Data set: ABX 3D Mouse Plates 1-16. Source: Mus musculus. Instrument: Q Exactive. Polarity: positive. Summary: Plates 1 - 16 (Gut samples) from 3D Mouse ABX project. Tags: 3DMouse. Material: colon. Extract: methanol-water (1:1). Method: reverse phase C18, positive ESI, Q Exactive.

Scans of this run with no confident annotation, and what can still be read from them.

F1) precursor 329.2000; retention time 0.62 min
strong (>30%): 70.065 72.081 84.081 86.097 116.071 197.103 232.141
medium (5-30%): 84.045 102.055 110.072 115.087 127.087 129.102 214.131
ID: Small ions: 127.087 C6H11N2O+, 116.071 C5H10NO2+, 115.087 C5H11N2O+, 110.072 C5H8N3+, 102.055 C4H8NO2+, 86.097 C5H12N+, 84.081 C5H10N+, 84.045 C4H6NO+, 72.081 C4H10N+, 70.065 C4H8N+. Possible markers: 110.072 (histidine immonium), 84.081 (lysine or pipecolate immonium), 84.045 (glutamate or glutamine fragment). No formula scored well. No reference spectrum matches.

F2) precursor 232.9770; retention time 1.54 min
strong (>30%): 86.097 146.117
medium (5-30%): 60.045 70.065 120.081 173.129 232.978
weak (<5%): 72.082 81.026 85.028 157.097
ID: No formula scored well. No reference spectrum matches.

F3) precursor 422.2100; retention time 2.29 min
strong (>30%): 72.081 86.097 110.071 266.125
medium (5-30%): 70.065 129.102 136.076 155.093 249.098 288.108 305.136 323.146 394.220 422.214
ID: Small ions: 155.093 C6H11N4O+, 136.076 C8H10NO+, 110.071 C5H8N3+, 86.097 C5H12N+, 72.081 C4H10N+, 70.065 C4H8N+. Possible markers: 136.076 (tyrosine immonium), 110.071 (histidine immonium), 86.097 (leucine or isoleucine immonium). No formula scored well. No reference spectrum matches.

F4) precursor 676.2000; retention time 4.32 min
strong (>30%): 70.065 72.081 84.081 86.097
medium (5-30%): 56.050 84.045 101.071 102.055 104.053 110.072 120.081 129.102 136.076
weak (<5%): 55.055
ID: Small ions: 136.076 C8H10NO+, 120.081 C8H10N+, 110.072 C5H8N3+, 102.055 C4H8NO2+, 101.071 C4H9N2O+, 86.097 C5H12N+, 84.081 C5H10N+, 84.045 C4H6NO+, 72.081 C4H10N+, 70.065 C4H8N+, 56.050 C3H6N+. Possible markers: 136.076 (tyrosine immonium), 120.081 (phenylalanine immonium), 110.072 (histidine immonium). No formula scored well. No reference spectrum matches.

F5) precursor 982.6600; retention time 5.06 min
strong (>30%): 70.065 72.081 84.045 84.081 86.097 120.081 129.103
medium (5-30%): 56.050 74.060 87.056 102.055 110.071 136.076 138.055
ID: Small ions: 138.055 C7H8NO2+, 136.076 C8H10NO+, 120.081 C8H10N+, 110.071 C5H8N3+, 102.055 C4H8NO2+, 87.056 C3H7N2O+, 86.097 C5H12N+, 84.081 C5H10N+, 84.045 C4H6NO+, 74.060 C3H8NO+, 72.081 C4H10N+, 70.065 C4H8N+, 56.050 C3H6N+. Possible markers: 136.076 (tyrosine immonium), 120.081 (phenylalanine immonium), 110.071 (histidine immonium). No formula scored well. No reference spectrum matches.

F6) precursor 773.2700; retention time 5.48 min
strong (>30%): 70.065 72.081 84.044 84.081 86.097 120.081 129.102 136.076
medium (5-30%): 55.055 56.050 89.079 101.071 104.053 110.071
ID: Small ions: 136.076 C8H10NO+, 120.081 C8H10N+, 110.071 C5H8N3+, 101.071 C4H9N2O+, 86.097 C5H12N+, 84.081 C5H10N+, 84.044 C4H6NO+, 72.081 C4H10N+, 70.065 C4H8N+, 56.050 C3H6N+, 55.055 C4H7+. Possible markers: 136.076 (tyrosine immonium), 120.081 (phenylalanine immonium), 110.071 (histidine immonium). No formula scored well. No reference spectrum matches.

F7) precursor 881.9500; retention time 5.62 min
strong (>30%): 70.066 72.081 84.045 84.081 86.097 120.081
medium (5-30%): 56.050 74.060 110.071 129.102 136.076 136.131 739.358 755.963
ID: Small ions: 136.076 C8H10NO+, 120.081 C8H10N+, 110.071 C5H8N3+, 86.097 C5H12N+, 84.081 C5H10N+, 84.045 C4H6NO+, 74.060 C3H8NO+, 72.081 C4H10N+, 70.066 C4H8N+, 56.050 C3H6N+. Possible markers: 136.076 (tyrosine immonium), 120.081 (phenylalanine immonium), 86.097 (leucine or isoleucine immonium). No formula scored well. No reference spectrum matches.
